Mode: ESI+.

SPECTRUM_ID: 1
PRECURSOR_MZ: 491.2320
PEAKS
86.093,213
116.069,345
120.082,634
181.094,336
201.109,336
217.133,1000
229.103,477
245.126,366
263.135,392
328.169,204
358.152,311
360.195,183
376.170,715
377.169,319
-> Best ion formula, uncertain: C24H35N4O5S+. Confidence 0.65. Retention time: 170 s.
Peak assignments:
  181.094 C4H13N4O4+
  217.133 C13H17N2O+
  376.170 C19H26N3O3S+
  377.169 C23H25N2OS+
Ranked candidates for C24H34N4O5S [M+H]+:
  0.11 CSCCC(N)C(=O)N1CCCC1C(=O)NC(Cc1ccccc1)C(=O)N1CCCC1C(=O)O (in silico)
  0.03 CSCCC(NC(=O)C1CCCN1C(=O)C(N)Cc1ccccc1)C(=O)N1CCCC1C(=O)O (in silico)
  0.86 none of these

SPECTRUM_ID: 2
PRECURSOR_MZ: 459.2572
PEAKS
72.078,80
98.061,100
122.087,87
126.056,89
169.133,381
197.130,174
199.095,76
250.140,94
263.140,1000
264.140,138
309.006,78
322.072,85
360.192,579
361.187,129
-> Likely formula C24H34N4O5 ([M+H]+, ion C24H35N4O5+). This scan alone may not settle the call. Confidence 0.82. Retention time: 166 s.
Peak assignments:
  98.061 C5H8NO+
  126.056 C6H8NO2+
  169.133 C9H17N2O+
  199.095 C10H15O4+
  250.140 C9H20N3O5+
  263.140 C14H19N2O3+
  360.192 C19H26N3O4+ (C5H9NO lost)
Ranked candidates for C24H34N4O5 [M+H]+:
  0.18 CC(C)C(N)C(=O)N1CCCC1C(=O)N1CCCC1C(=O)NC(Cc1ccccc1)C(=O)O (in silico)
  0.82 none of these

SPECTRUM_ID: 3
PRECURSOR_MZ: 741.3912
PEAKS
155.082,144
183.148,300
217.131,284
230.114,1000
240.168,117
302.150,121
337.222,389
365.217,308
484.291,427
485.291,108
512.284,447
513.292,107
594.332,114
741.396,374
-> Tentatively CCC(C)C(NC(=O)C1CCCN1C(=O)CNC(=O)C1CCCN1C(=O)C(N)Cc1ccccc1)C(=O)N1CCCC1C(=O)NC(CC(N)=O)C(=O)O or a related isomer (C36H52N8O9, [M+H]+). Confidence 0.53. Retention time: 166 s.
Peak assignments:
  155.082 C7H11N2O2+
  183.148 C10H19N2O+
  302.150 C16H20N3O3+
  741.396 C36H53N8O9+ precursor
Ranked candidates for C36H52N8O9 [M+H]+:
  0.53 CCC(C)C(NC(=O)C1CCCN1C(=O)CNC(=O)C1CCCN1C(=O)C(N)Cc1ccccc1)C(=O)N1CCCC1C(=O)NC(CC(N)=O)C(=O)O
  0.03 CC(C)CC(NC(=O)C1CCCN1C(=O)CNC(=O)C1CCCN1C(=O)C(N)Cc1ccccc1)C(=O)N1CCCC1C(=O)NC(CC(N)=O)C(=O)O (in silico)
  0.44 none of these

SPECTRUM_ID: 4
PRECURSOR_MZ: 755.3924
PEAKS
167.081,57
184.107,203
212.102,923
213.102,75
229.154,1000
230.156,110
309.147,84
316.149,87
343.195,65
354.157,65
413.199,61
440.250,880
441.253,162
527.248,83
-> Likely formula C33H54N8O12 ([M+H]+, ion C33H55N8O12+). Confidence 0.89. Retention time: 155 s.
Peak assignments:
  167.081 C8H11N2O2+
  184.107 C8H14N3O2+
  212.102 C9H14N3O3+
  213.102 C13H13N2O+

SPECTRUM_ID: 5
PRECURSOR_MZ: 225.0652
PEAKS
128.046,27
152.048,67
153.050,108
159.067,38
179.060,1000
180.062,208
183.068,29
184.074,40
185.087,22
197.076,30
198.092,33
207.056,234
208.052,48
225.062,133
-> [M+H]+ of C13H8N2O2, probably phenazine-1-carboxylic acid, O=C(O)c1cccc2nc3ccccc3nc12. This scan alone may not settle the call. Confidence 0.71. Retention time: 204 s.
Peak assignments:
  152.048 C11H6N+ (C2H3NO2 lost)
  179.060 C12H7N2+ (CH2O2 lost)
  207.056 C13H7N2O+ (H2O lost)
Ranked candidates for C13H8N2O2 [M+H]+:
  0.71 phenazine-1-carboxylic acid, O=C(O)c1cccc2nc3ccccc3nc12
  0.29 none of these

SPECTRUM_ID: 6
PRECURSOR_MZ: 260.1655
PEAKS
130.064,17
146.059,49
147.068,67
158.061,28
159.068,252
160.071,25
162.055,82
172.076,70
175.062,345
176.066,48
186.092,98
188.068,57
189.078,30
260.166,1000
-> Probably not a sample metabolite as such: calcium adduct ion, CaC15H26N+. Confidence 0.70. Retention time: 241 s.

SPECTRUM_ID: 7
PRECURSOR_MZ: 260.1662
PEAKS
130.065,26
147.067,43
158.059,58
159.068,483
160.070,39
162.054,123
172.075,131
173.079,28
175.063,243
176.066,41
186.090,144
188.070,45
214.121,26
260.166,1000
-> Probably not a sample metabolite as such: calcium adduct ion, CaC15H26N+. Confidence 0.70. Retention time: 243 s.

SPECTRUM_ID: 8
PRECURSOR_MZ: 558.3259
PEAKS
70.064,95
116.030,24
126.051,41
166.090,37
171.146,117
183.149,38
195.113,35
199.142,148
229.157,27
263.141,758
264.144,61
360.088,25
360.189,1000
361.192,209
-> Likely CC(C)C(N)C(=O)NC(C(=O)N1CCCC1C(=O)N1CCCC1C(=O)NC(Cc1ccccc1)C(=O)O)C(C)C or a close isomer (C29H43N5O6, [M+H]+). Confidence 0.77. Retention time: 170 s.
Peak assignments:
  70.064 C4H8N+
Ranked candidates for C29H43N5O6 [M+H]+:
  0.77 CC(C)C(N)C(=O)NC(C(=O)N1CCCC1C(=O)N1CCCC1C(=O)NC(Cc1ccccc1)C(=O)O)C(C)C
  0.23 none of these

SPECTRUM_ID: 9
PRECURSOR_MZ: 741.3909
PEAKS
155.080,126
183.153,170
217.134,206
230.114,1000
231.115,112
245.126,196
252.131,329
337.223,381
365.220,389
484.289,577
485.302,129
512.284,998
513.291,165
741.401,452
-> Tentatively CCC(C)C(NC(=O)C1CCCN1C(=O)CNC(=O)C1CCCN1C(=O)C(N)Cc1ccccc1)C(=O)N1CCCC1C(=O)NC(CC(N)=O)C(=O)O or a related isomer (C36H52N8O9, [M+H]+). Confidence 0.62. Retention time: 157 s.
Peak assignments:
  217.134 C13H17N2O+
  252.131 C7H18N5O5+
  741.401 C36H53N8O9+ precursor
Ranked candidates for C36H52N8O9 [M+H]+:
  0.62 CCC(C)C(NC(=O)C1CCCN1C(=O)CNC(=O)C1CCCN1C(=O)C(N)Cc1ccccc1)C(=O)N1CCCC1C(=O)NC(CC(N)=O)C(=O)O
  0.03 CC(C)CC(NC(=O)C1CCCN1C(=O)CNC(=O)C1CCCN1C(=O)C(N)Cc1ccccc1)C(=O)N1CCCC1C(=O)NC(CC(N)=O)C(=O)O (in silico)
  0.35 none of these

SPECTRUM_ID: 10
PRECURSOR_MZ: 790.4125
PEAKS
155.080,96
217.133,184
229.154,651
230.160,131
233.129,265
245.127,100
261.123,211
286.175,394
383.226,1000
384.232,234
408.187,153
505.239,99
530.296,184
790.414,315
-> Likely formula C41H55N7O9 ([M+H]+, ion C41H56N7O9+). This scan alone may not settle the call. Confidence 0.71. Retention time: 187 s.
Peak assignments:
  217.133 C13H17N2O+
  229.154 C11H21N2O3+
  233.129 C13H17N2O2+
  261.123 C14H17N2O3+
  790.414 C41H56N7O9+ precursor
Ranked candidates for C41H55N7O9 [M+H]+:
  0.42 CCC(C)C(NC(=O)C1CCCN1C(=O)CNC(=O)C1CCCN1C(=O)C(Cc1ccccc1)NC(=O)C1CCCN1C(=O)C(N)Cc1ccc(O)cc1)C(=O)O
  0.58 none of these

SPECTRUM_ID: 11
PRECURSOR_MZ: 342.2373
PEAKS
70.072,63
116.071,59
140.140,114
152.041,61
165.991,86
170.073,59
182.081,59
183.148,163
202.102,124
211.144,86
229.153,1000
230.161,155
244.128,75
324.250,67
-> Tentatively diprotin A, CCC(C)C(N)C(=O)N1CCCC1C(=O)NC(C(=O)O)C(C)CC or a related isomer (C17H31N3O4, [M+H]+). Confidence 0.58. Retention time: 149 s.
Peak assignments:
  116.071 C5H10NO2+
  182.081 C9H12NO3+
  183.148 C10H19N2O+
  211.144 C11H19N2O2+
  229.153 C11H21N2O3+
  244.128 C10H18N3O4+ (C7H14 lost)
Ranked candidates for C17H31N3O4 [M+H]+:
  0.43 diprotin A, CCC(C)C(N)C(=O)N1CCCC1C(=O)NC(C(=O)O)C(C)CC
  0.06 CCC(C)C(N)C(=O)N1CCC(C(=O)NC(C(=O)O)C(C)C)CC1
  0.04 CC(C)CC(N)C(=O)N1CCC(C(=O)NC(C(=O)O)C(C)C)CC1
  0.47 none of these

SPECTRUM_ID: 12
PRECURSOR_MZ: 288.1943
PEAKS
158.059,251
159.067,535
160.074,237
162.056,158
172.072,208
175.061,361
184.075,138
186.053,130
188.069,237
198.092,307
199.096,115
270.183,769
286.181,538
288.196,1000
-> Best ion formula, uncertain: C18H26NO2+. Confidence 0.86. Retention time: 218 s.
Peak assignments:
  158.059 C10H8NO+
  162.056 C9H8NO2+
  188.069 C11H10NO2+
  270.183 C18H24NO+ (H2O lost)
  288.196 C18H26NO2+ precursor

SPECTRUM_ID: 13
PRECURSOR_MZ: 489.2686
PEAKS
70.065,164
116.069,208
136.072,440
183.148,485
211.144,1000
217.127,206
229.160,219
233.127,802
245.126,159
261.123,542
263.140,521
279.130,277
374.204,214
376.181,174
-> Tentatively CC(C)CC(N)C(=O)N1CCCC1C(=O)NC(Cc1ccc(O)cc1)C(=O)N1CCCC1C(=O)O or a related isomer (C25H36N4O6, [M+H]+). Confidence 0.52. Retention time: 153 s.
Peak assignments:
  70.065 C4H8N+
  136.072 C3H10N3O3+
  183.148 C10H19N2O+
  211.144 C11H19N2O2+
  217.127 C8H17N4O3+
  229.160 C16H21O+
  261.123 C14H17N2O3+
  263.140 C14H19N2O3+
  279.130 C9H19N4O6+
  374.204 C20H28N3O4+
Ranked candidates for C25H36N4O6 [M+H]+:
  0.19 CC(C)CC(N)C(=O)N1CCCC1C(=O)NC(Cc1ccc(O)cc1)C(=O)N1CCCC1C(=O)O
  0.04 CCC(C)C(N)C(=O)N1CCCC1C(=O)NC(Cc1ccc(O)cc1)C(=O)N1CCCC1C(=O)O (in silico)
  0.77 none of these

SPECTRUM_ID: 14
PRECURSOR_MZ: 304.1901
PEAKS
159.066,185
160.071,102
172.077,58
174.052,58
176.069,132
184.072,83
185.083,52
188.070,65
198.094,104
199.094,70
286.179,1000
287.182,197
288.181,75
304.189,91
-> Best ion formula, uncertain: C18H26NO3+. Confidence 0.61. Retention time: 242 s.
Peak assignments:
  172.077 C11H10NO+
  176.069 C10H10NO2+
  188.070 C11H10NO2+
  286.179 C18H24NO2+ (H2O lost)
  304.189 C18H26NO3+ precursor

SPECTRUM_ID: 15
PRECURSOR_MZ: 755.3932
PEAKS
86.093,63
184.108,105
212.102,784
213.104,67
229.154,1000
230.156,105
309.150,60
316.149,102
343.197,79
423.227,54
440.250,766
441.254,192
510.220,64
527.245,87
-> Likely formula C33H54N8O12 ([M+H]+, ion C33H55N8O12+). Confidence 0.90. Retention time: 157 s.
Peak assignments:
  184.108 C8H14N3O2+
  212.102 C9H14N3O3+

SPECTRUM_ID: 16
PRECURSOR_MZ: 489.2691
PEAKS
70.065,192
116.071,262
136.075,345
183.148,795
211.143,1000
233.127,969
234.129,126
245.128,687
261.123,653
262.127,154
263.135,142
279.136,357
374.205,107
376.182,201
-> Tentatively CC(C)CC(N)C(=O)N1CCCC1C(=O)NC(Cc1ccc(O)cc1)C(=O)N1CCCC1C(=O)O or a related isomer (C25H36N4O6, [M+H]+). Confidence 0.52. Retention time: 151 s.
Peak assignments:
  70.065 C4H8N+
  116.071 C5H10NO2+
  136.075 C8H10NO+
  183.148 C10H19N2O+
  211.143 C11H19N2O2+
  245.128 C14H17N2O2+
  261.123 C14H17N2O3+
  263.135 C9H19N4O5+
  374.205 C20H28N3O4+
Ranked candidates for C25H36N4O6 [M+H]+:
  0.18 CC(C)CC(N)C(=O)N1CCCC1C(=O)NC(Cc1ccc(O)cc1)C(=O)N1CCCC1C(=O)O
  0.04 CCC(C)C(N)C(=O)N1CCCC1C(=O)NC(Cc1ccc(O)cc1)C(=O)N1CCCC1C(=O)O (in silico)
  0.78 none of these

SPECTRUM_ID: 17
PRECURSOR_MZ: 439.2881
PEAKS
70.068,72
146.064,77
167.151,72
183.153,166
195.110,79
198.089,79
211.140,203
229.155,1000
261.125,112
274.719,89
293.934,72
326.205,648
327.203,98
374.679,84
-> Best ion formula, uncertain: C22H39N4O5+. Confidence 0.58. Retention time: 174 s.
Peak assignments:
  211.140 C6H19N4O4+
  229.155 C11H21N2O3+
  326.205 C16H28N3O4+
Ranked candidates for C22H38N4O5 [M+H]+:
  0.07 CC(C)CC(N)C(=O)N1CCCC1C(=O)N1CCCC1C(=O)NC(CC(C)C)C(=O)O
  0.05 CCC(C)C(NC(=O)C1CCCN1C(=O)C1CCCN1C(=O)C(N)CC(C)C)C(=O)O (in silico)
  0.03 CCC(C)C(N)C(=O)N1CCCC1C(=O)N1CCCC1C(=O)NC(C(=O)O)C(C)CC (in silico)
  0.85 none of these

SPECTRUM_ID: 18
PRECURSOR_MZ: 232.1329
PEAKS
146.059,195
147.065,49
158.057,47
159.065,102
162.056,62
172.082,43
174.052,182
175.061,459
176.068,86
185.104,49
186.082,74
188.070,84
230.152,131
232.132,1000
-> Likely formula C14H17NO2 ([M+H]+, ion C14H18NO2+). This scan alone may not settle the call. Confidence 0.81. Retention time: 212 s.
Peak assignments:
  146.059 C9H8NO+ (C5H10O lost)
  162.056 C9H8NO2+ (C5H10 lost)
  188.070 C11H10NO2+ (C3H8 lost)
  232.132 C14H18NO2+ precursor
Ranked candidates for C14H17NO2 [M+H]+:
  0.06 3-hydroxy-2-pentyl-1H-quinolin-4-one, CCCCCc1nc2ccccc2c(O)c1O (in silico)
  0.04 CCCCCc1cc(=O)c2ccc(O)cc2[nH]1 (in silico)
  0.90 none of these

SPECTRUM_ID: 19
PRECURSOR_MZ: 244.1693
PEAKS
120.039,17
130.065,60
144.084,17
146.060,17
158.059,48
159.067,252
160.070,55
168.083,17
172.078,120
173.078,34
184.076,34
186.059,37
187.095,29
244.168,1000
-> Tentatively HHQ, CCCCCCCc1cc(=O)c2ccccc2[nH]1 (C16H21NO, [M+H]+). This scan alone may not settle the call. Confidence 0.69. Retention time: 244 s.
Peak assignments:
  130.065 C9H8N+
  146.060 C9H8NO+ (C7H14 lost)
  158.059 C10H8NO+ (C6H14 lost)
  172.078 C11H10NO+ (C5H12 lost)
Ranked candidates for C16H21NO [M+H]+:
  0.69 HHQ, CCCCCCCc1cc(=O)c2ccccc2[nH]1
  0.31 none of these

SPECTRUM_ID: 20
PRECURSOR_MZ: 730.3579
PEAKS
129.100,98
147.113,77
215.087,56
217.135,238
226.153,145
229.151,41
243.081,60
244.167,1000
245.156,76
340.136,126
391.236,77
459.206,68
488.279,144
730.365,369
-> Likely formula C35H51N7O8S ([M+H]+, ion C35H52N7O8S+). Confidence 0.83. Retention time: 160 s.
Peak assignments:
  147.113 C6H15N2O2+
  229.151 C10H21N4S+
  730.365 C35H52N7O8S+ precursor

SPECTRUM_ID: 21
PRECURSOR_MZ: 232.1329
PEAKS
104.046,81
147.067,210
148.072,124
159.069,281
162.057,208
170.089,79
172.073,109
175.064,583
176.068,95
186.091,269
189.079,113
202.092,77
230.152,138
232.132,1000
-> Best ion formula, uncertain: C14H18NO2+. This scan alone may not settle the call. Confidence 0.70. Retention time: 210 s.
Peak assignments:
  186.091 C12H12NO+ (C2H6O lost)
  232.132 C14H18NO2+ precursor
Ranked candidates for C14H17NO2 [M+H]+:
  0.30 1-hydroxy-2-pentylquinolin-4-one, CCCCCc1cc(=O)c2ccccc2n1O
  0.70 none of these

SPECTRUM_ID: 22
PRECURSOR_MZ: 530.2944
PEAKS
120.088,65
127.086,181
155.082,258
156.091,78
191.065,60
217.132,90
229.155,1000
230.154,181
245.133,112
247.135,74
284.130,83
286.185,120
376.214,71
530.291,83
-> Tentatively CCC(C)C(NC(=O)C1CCCN1C(=O)CNC(=O)C1CCCN1C(=O)C(N)Cc1ccccc1)C(=O)O or a related isomer (C27H39N5O6, [M+H]+). This scan alone may not settle the call. Confidence 0.50. Retention time: 155 s.
Peak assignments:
  127.086 C6H11N2O+
  155.082 C7H11N2O2+
  191.065 C6H11N2O5+
  229.155 C11H21N2O3+
  230.154 C15H20NO+
  245.133 C19H17+
  284.130 C17H18NO3+
  286.185 C12H24N5O3+
  376.214 C21H30NO5+
  530.291 C27H40N5O6+ precursor
Ranked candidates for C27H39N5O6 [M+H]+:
  0.26 CCC(C)C(NC(=O)C1CCCN1C(=O)CNC(=O)C1CCCN1C(=O)C(N)Cc1ccccc1)C(=O)O
  0.06 CC(C)CC(NC(=O)C1CCCN1C(=O)CNC(=O)C1CCCN1C(=O)C(N)Cc1ccccc1)C(=O)O (in silico)
  0.03 CCC(C)C(NC(=O)C1CCCN1C(=O)C(Cc1ccccc1)NC(=O)C1CCCN1C(=O)CN)C(=O)O
  0.65 none of these

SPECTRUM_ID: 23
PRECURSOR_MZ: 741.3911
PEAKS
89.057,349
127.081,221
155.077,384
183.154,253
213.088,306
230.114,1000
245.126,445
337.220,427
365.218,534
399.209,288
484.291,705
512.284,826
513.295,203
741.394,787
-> Likely formula C36H52N8O9 ([M+H]+, ion C36H53N8O9+). Confidence 0.75. Retention time: 160 s.
Ranked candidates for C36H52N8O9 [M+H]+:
  0.38 CCC(C)C(NC(=O)C1CCCN1C(=O)CNC(=O)C1CCCN1C(=O)C(N)Cc1ccccc1)C(=O)N1CCCC1C(=O)NC(CC(N)=O)C(=O)O
  0.03 CCC(C)C(NC(=O)C(C)NC=O)C(=O)NC(Cc1c[nH]c2ccccc12)C(=O)NC(CC(C)C)C(=O)N1CCCC1C(=O)NC(CC(=O)O)C(N)=O (in silico)
  0.59 none of these

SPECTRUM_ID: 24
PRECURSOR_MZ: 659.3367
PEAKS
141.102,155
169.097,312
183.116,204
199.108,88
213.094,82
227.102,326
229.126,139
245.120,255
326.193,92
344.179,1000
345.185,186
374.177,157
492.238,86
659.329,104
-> Likely formula C32H46N6O9 ([M+H]+, ion C32H47N6O9+). This scan alone may not settle the call. Confidence 0.91. Retention time: 160 s.
Peak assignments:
  141.102 C7H13N2O+
  169.097 C8H13N2O2+
  183.116 C14H15+
  199.108 C9H15N2O3+
Ranked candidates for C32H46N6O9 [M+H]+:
  0.20 CC(N)C(=O)N1CCCC1C(=O)NC(Cc1ccccc1)C(=O)N1CCCC1C(=O)NC(CCC(=O)O)C(=O)NC(C(=O)O)C(C)C (in silico)
  0.80 none of these

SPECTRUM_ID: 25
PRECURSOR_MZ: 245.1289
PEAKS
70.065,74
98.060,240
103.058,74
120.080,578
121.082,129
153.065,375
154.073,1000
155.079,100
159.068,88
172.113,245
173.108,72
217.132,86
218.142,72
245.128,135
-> Likely cyclo(L-Phe-D-Pro), O=C1NC(Cc2ccccc2)C(=O)N2CCCC12 or a close isomer (C14H16N2O2, [M+H]+). Class: Carboxylic acids and derivatives. Confidence 0.81. Retention time: 151 s.
Peak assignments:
  70.065 C4H8N+
  98.060 C5H8NO+
  120.080 C8H10N+
  153.065 C7H9N2O2+ (C7H8 lost)
  172.113 C12H14N+ (C2H3NO2 lost)
  173.108 C11H13N2+ (C3H4O2 lost)
  217.132 C13H17N2O+ (CO lost)
  245.128 C14H17N2O2+ precursor
Ranked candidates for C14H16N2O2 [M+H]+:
  0.81 cyclo(L-Phe-D-Pro), O=C1NC(Cc2ccccc2)C(=O)N2CCCC12
  0.19 none of these

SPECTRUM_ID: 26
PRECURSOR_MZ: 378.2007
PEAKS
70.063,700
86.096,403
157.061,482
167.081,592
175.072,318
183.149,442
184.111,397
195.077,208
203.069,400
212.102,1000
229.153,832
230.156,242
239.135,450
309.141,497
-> Probably not a sample metabolite as such: magnesium adduct ion, MgC18H30N2O5+. Confidence 0.60. Retention time: 157 s.

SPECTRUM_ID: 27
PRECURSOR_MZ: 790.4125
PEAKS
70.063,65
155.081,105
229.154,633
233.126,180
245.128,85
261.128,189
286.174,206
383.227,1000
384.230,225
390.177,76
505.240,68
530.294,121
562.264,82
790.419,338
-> Likely CCC(C)C(NC(=O)C1CCCN1C(=O)CNC(=O)C1CCCN1C(=O)C(Cc1ccccc1)NC(=O)C1CCCN1C(=O)C(N)Cc1ccc(O)cc1)C(=O)O or a close isomer (C41H55N7O9, [M+H]+). Confidence 0.71. Retention time: 183 s.
Peak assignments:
  155.081 C7H11N2O2+
  229.154 C11H21N2O3+
  245.128 C14H17N2O2+
  790.419 C41H56N7O9+ precursor
Ranked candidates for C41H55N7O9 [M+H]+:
  0.71 CCC(C)C(NC(=O)C1CCCN1C(=O)CNC(=O)C1CCCN1C(=O)C(Cc1ccccc1)NC(=O)C1CCCN1C(=O)C(N)Cc1ccc(O)cc1)C(=O)O
  0.29 none of these

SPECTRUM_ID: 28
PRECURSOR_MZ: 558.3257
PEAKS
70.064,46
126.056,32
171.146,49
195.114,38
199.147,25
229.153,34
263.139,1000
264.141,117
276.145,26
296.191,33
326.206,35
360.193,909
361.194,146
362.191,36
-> Likely CC(C)C(N)C(=O)NC(C(=O)N1CCCC1C(=O)N1CCCC1C(=O)NC(Cc1ccccc1)C(=O)O)C(C)C or a close isomer (C29H43N5O6, [M+H]+). Class: Polypeptides. Confidence 0.77. Retention time: 168 s.
Peak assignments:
  70.064 C4H8N+
  263.139 C14H19N2O3+
  360.193 C19H26N3O4+
Ranked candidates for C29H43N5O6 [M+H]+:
  0.77 CC(C)C(N)C(=O)NC(C(=O)N1CCCC1C(=O)N1CCCC1C(=O)NC(Cc1ccccc1)C(=O)O)C(C)C
  0.23 none of these

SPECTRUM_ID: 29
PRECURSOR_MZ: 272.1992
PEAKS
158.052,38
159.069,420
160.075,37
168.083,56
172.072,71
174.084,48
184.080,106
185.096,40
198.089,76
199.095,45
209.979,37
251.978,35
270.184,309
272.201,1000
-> Likely formula C18H25NO ([M+H]+, ion C18H26NO+). Retention time: 212 s.

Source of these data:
Sample origin: Pseudomonas aeruginosa
Acquired on: microTOF LC
Study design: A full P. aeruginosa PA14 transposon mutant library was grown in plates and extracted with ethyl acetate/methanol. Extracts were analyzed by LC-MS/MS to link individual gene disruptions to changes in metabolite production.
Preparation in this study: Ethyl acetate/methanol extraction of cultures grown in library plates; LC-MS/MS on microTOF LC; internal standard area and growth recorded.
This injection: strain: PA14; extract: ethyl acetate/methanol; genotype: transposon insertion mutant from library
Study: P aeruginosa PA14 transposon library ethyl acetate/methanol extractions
Tags: proteomics
